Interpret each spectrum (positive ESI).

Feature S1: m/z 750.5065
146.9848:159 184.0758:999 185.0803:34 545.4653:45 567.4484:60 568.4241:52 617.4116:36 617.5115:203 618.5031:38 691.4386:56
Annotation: Likely the lipid PC 34:6 (C42H72NO8P, [M+H]+). (p = 0.76). Eluted at 10.3 min.

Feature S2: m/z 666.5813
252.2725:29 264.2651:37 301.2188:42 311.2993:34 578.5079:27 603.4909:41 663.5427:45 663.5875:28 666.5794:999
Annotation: Likely inorganic or metal-containing ion. This scan alone may not settle the call. (p = 0.72). Eluted at 10.1 min.

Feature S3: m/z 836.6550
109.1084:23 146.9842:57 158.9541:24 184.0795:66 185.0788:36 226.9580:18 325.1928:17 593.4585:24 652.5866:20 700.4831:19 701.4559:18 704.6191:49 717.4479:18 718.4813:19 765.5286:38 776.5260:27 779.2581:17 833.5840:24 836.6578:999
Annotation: Best ion formula, uncertain: C49H91NO7P+. This scan alone may not settle the call. Eluted at 10.4 min.

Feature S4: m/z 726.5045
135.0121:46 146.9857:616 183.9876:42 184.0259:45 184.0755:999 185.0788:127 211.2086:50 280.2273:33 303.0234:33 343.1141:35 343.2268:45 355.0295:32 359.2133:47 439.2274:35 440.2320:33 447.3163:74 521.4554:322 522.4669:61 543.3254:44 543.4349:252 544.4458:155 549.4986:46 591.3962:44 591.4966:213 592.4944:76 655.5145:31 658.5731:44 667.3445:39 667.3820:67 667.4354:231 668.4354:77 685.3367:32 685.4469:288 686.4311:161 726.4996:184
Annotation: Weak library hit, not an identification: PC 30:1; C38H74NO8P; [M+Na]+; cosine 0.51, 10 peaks. Precursor loses C3H9N to 667.4354. Eluted at 10.3 min.

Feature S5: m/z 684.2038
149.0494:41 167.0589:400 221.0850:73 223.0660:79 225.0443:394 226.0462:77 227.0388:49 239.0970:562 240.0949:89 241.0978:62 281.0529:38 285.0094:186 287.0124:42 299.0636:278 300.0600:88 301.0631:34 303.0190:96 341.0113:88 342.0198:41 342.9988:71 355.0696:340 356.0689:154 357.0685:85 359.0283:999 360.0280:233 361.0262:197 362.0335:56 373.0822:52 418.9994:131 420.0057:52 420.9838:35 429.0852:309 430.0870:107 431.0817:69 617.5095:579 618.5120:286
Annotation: Likely siloxane background ion. (p = 0.95). Eluted at 10.2 min.

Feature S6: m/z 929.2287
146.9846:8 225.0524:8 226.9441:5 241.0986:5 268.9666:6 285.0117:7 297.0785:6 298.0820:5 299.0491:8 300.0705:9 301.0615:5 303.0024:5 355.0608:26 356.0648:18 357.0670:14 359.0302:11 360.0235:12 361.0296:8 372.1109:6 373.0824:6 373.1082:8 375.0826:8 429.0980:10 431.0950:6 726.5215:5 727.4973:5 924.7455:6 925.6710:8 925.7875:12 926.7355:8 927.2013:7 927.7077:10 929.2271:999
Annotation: Likely siloxane background ion. This scan alone may not settle the call. (p = 0.93). Eluted at 9.7 min.

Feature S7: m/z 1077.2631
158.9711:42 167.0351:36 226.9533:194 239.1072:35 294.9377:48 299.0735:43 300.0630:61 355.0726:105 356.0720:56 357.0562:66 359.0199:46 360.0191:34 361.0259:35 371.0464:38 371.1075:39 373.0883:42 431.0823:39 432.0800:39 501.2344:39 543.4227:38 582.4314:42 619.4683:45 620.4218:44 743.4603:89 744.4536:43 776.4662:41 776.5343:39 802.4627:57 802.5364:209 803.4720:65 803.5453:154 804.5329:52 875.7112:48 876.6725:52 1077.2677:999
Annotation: Likely siloxane background ion. This scan alone may not settle the call. (p = 0.93). Eluted at 10.8 min.

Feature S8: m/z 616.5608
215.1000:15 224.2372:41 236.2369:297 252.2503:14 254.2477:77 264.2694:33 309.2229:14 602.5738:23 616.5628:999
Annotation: A weak lead: Cer 40:4;O2, C40H73NO3, [M+H]+. This scan alone may not settle the call. (p = 0.70). Eluted at 10.6 min.

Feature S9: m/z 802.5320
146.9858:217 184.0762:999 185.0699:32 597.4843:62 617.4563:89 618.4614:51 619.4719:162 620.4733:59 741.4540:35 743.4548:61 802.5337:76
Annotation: Best ion formula, uncertain: C46H77NO8P+. (p = 0.76). Eluted at 9.9 min.

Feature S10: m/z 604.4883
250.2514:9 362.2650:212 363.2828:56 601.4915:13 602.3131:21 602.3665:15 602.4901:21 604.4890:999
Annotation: Best ion formula, uncertain: C35H67NNaO5+. Another ion of the same compound would help confirm this. (p = 0.73). Eluted at 9.6 min.

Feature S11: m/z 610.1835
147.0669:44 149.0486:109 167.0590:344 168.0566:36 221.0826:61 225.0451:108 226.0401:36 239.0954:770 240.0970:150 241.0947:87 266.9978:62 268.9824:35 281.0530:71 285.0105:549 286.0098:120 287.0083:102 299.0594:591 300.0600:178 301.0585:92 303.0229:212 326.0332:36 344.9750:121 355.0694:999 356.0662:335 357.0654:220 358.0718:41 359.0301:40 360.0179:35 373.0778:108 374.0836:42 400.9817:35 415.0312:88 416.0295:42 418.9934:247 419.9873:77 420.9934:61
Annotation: Likely siloxane background ion. This scan alone may not settle the call. (p = 0.93). Eluted at 9.8 min.

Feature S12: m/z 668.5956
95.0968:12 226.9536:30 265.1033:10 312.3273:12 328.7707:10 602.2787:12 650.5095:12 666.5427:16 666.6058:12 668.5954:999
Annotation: Best ion formula, uncertain: C44H78NO3+. This scan alone may not settle the call. Eluted at 10.6 min.

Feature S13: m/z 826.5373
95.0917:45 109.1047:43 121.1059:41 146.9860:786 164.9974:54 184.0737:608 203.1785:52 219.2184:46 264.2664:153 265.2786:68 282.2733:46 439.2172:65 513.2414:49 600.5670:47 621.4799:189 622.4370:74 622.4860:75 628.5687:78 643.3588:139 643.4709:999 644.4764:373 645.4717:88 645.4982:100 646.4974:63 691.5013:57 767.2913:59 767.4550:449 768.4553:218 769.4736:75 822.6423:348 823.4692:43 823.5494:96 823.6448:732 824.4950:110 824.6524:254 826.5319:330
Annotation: Likely the lipid PC 38:7 (C46H78NO8P, [M+Na]+). Another ion of the same compound would help confirm this. (p = 0.75). Eluted at 10.0 min.

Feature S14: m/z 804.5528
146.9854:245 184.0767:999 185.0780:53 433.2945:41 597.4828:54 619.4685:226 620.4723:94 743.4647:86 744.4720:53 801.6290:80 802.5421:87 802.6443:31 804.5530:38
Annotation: Likely the lipid PC 38:7 (C46H78NO8P, [M+H]+). (p = 0.84). Eluted at 10.1 min.

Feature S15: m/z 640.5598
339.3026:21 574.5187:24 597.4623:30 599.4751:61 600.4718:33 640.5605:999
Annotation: Best ion formula, uncertain: C40H75NNaO3+. Another ion of the same compound would help confirm this. Eluted at 10.0 min.

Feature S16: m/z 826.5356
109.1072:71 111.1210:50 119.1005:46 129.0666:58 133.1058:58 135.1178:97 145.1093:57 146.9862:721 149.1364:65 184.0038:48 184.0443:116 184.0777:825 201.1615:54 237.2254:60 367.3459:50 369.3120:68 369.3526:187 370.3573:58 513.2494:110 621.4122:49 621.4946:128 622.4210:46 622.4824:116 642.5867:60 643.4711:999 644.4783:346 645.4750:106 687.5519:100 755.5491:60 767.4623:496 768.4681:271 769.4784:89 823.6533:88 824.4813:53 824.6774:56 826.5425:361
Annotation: Likely the lipid PC 38:7 (C46H78NO8P, [M+Na]+). Another ion of the same compound would help confirm this. (p = 0.85). Eluted at 10.6 min.

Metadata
Source given for the study: animalia
Mass spectrometer: maXis
Preparation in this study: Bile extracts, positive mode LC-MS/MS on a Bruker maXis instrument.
Material: bile
Method: positive mode LC-MS/MS, maXis
Project: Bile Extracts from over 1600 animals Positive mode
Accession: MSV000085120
